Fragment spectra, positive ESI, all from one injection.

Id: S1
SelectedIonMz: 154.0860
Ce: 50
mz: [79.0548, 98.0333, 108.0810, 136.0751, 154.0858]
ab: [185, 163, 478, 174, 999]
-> Likely formula C8H11NO2 ([M+H]+, ion C8H12NO2+). tR 1019 s.
Assigned peaks: 79.0548 C6H7+ | 108.0810 C7H10N+ | 136.0751 C8H10NO+ | 154.0858 C8H12NO2+ (precursor)
Structure candidates for C8H11NO2 [M+H]+, most likely first: 4-Deoxypyridoxine, Cc1ncc(CO)c(C)c1O 41% | 2-ethylidene-4-(methylideneamino)pent-3-enoic acid, C=NC(C)=CC(=CC)C(=O)O 4% | none of these 55%

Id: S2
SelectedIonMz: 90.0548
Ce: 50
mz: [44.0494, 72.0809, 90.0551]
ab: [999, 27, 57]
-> Tentatively Alanine, CC(N)C(=O)O (C3H7NO2, [M+H]+). Class: Carboxylic acids and derivatives. tR 1020 s.
Assigned peaks: 44.0494 C2H6N+ | 90.0551 C3H8NO2+ (precursor)
Structure candidates for C3H7NO2 [M+H]+, most likely first: Alanine, CC(N)C(=O)O 51% | Sarcosine, CNCC(=O)O 13% | none of these 36%

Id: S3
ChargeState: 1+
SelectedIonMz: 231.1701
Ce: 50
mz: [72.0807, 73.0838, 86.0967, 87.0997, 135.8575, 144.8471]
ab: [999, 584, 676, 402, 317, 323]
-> Likely formula C11H22N2O3 ([M+H]+, ion C11H23N2O3+). Class: Carboxylic acids and derivatives. tR 1020 s.
Assigned peaks: 72.0807 C4H10N+ | 86.0967 C5H12N+
Structure candidates for C11H22N2O3 [M+H]+, most likely first: Valylleucine, CC(C)CC(NC(=O)C(N)C(C)C)C(=O)O 13% | ValylIsoleucine, CCC(C)C(NC(=O)C(N)C(C)C)C(=O)O 9% | none of these 78%

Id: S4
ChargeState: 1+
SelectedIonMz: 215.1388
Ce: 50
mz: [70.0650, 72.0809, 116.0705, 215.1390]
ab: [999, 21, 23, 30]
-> Likely H-Pro-Val-OH, CC(C)C(NC(=O)C1CCCN1)C(=O)O or a close isomer (C10H18N2O3, [M+H]+). tR 1021 s.
Assigned peaks: 70.0650 C4H8N+ | 215.1390 C10H19N2O3+ (precursor)
Structure candidates for C10H18N2O3 [M+H]+, most likely first: H-Pro-Val-OH, CC(C)C(NC(=O)C1CCCN1)C(=O)O 78% | none of these 22%

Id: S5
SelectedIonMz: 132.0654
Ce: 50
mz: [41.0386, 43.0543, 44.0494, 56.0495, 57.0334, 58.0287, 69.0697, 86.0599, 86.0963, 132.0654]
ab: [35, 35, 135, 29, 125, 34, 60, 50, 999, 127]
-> The ion is C5H10NO3+. Some main peaks are unassigned, so the spectrum may be mixed. The spectrum may be mixed. tR 1021 s.

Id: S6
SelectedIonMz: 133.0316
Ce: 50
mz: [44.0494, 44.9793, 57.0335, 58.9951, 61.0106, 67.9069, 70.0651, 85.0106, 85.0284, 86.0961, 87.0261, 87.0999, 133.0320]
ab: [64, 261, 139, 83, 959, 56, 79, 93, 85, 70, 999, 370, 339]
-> Likely formula C5H8O2S ([M+H]+, ion C5H9O2S+). The spectrum may be mixed. tR 1021 s.
Assigned peaks: 44.9793 CHS+ | 57.0335 C3H5O+ | 58.9951 C2H3S+ | 61.0106 C2H5S+ | 85.0106 C4H5S+ | 85.0284 C4H5O2+ | 87.0261 C4H7S+ | 133.0320 C5H9O2S+ (precursor)
Structure candidates for C5H8O2S [M+H]+, most likely first: 3-methylsulfanyloxolan-2-one, CSC1CCOC1=O 19% | none of these 81%

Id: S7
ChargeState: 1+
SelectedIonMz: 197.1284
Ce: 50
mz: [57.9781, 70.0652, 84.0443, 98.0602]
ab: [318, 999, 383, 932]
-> Likely formula C10H16N2O2 ([M+H]+, ion C10H17N2O2+). tR 1021 s.
Assigned peaks: 70.0652 C4H8N+ | 84.0443 C4H6NO+ | 98.0602 C5H8NO+

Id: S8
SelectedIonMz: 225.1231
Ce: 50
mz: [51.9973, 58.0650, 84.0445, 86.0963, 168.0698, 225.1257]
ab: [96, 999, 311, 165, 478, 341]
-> The ion is C11H17N2O3+. This scan alone may not settle the call. The spectrum may be mixed. tR 1021 s.
Assigned peaks: 58.0650 C3H8N+ | 84.0445 C4H6NO+ | 86.0963 C5H12N+ | 225.1257 C11H17N2O3+ (precursor)

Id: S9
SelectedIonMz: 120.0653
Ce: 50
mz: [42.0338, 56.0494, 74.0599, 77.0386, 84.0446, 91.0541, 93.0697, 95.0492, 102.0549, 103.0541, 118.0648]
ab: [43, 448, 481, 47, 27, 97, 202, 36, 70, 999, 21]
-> The ion is C4H10NO3+. tR 1022 s.

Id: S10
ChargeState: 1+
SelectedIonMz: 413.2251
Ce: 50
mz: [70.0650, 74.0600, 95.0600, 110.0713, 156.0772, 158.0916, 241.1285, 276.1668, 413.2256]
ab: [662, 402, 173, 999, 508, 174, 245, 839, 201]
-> [M+H]+ of C16H28N8O5; a weak lead is CC(O)C(N)C(=O)NC(CCCN=C(N)N)C(=O)NC(Cc1cnc[nH]1)C(=O)O or something close to it. tR 1022 s.
Assigned peaks: 70.0650 C4H8N+ | 74.0600 C3H8NO+ | 95.0600 C5H7N2+ | 110.0713 C5H8N3+ | 156.0772 C6H10N3O2+ | 158.0916 C6H12N3O2+ | 241.1285 C10H17N4O3+ | 276.1668 C10H22N5O4+ | 413.2256 C16H29N8O5+ (precursor)
Structure candidates for C16H28N8O5 [M+H]+, most likely first: CC(O)C(N)C(=O)NC(CCCN=C(N)N)C(=O)NC(Cc1cnc[nH]1)C(=O)O 55% | none of these 45%

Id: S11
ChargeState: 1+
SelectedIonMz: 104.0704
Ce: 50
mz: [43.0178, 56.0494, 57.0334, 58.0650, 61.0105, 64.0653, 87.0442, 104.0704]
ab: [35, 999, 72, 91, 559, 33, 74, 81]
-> Likely formula C4H9NO2 ([M+H]+, ion C4H10NO2+). tR 1023 s.
Assigned peaks: 56.0494 C3H6N+ | 57.0334 C3H5O+ | 58.0650 C3H8N+ | 87.0442 C4H7O2+ | 104.0704 C4H10NO2+ (precursor)
Structure candidates for C4H9NO2 [M+H]+, most likely first: (3-aminooxetan-3-yl)methanol, NC1(CO)COC1 11% | none of these 89%

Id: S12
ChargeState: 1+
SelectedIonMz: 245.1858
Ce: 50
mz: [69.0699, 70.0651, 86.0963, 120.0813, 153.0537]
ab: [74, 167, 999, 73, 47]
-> [M+H]+ of C12H24N2O3; a weak lead is H-Leu-Ile-OH, CCC(C)C(NC(=O)C(N)CC(C)C)C(=O)O or something close to it. tR 1023 s.
Assigned peaks: 69.0699 C5H9+ | 70.0651 C4H8N+ | 86.0963 C5H12N+ | 120.0813 C8H10N+

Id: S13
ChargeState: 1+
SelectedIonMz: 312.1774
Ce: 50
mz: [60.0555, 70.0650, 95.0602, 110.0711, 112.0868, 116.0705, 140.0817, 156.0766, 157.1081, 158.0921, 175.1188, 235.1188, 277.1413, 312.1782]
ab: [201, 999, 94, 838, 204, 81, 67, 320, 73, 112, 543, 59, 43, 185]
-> [M+H]+ of C12H21N7O3; a weak lead is arginylhistidine, N=C(N)NCCCC(N)C(=O)NC(Cc1cnc[nH]1)C(=O)O or something close to it. Class: Carboxylic acids and derivatives. tR 1023 s.
Assigned peaks: 70.0650 C4H8N+ | 95.0602 C5H7N2+ | 110.0711 C5H8N3+ | 112.0868 C5H10N3+ | 116.0705 C5H10NO2+ | 140.0817 C6H10N3O+ | 156.0766 C6H10N3O2+ | 157.1081 C6H13N4O+ | 158.0921 C6H12N3O2+ | 175.1188 C6H15N4O2+ | 235.1188 C11H15N4O2+ | 277.1413 C12H17N6O2+ | 312.1782 C12H22N7O3+ (precursor)
Structure candidates for C12H21N7O3 [M+H]+, most likely first: arginylhistidine, N=C(N)NCCCC(N)C(=O)NC(Cc1cnc[nH]1)C(=O)O 32% | histidylarginine, NC(N)=NCCCC(NC(=O)C(N)Cc1cnc[nH]1)C(=O)O 5% | none of these 63%

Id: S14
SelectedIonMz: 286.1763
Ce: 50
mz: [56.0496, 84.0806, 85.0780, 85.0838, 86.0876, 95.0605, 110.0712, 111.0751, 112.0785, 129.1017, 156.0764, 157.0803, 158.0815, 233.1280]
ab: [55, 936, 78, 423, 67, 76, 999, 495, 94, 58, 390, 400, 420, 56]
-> Small ions: 158.0815 C7H12NO3+, 156.0764 C6H10N3O2+, 129.1017 C6H13N2O+, 110.0712 C5H8N3+, 95.0605 C5H7N2+, 84.0806 C5H10N+, 56.0496 C3H6N+. Possible markers: 110.0712 (histidine immonium), 84.0806 (lysine or pipecolate immonium). tR 1024 s.

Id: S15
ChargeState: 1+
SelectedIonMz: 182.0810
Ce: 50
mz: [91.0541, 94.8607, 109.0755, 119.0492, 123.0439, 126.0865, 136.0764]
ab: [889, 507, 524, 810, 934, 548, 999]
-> [M+H]+ of C9H11NO3; a weak lead is Tyrosine, NC(Cc1ccc(O)cc1)C(=O)O or something close to it. This scan alone may not settle the call. tR 1024 s.
Assigned peaks: 91.0541 C7H7+ | 119.0492 C8H7O+ | 123.0439 C7H7O2+ | 136.0764 C8H10NO+
Structure candidates for C9H11NO3 [M+H]+, most likely first: Tyrosine, NC(Cc1ccc(O)cc1)C(=O)O 39% | o-Tyrosine, NC(Cc1ccccc1O)C(=O)O 4% | 3-Hydroxyphenylalanine, NC(Cc1cccc(O)c1)C(=O)O 3% | none of these 54%

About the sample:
Sample origin: Escherichia coli
MS platform: Thermo Orbitrap Exploris 240
Strain: clinical isolate
Dose: 4x MIC
Material: culture supernatant
Time: 2 h
Title: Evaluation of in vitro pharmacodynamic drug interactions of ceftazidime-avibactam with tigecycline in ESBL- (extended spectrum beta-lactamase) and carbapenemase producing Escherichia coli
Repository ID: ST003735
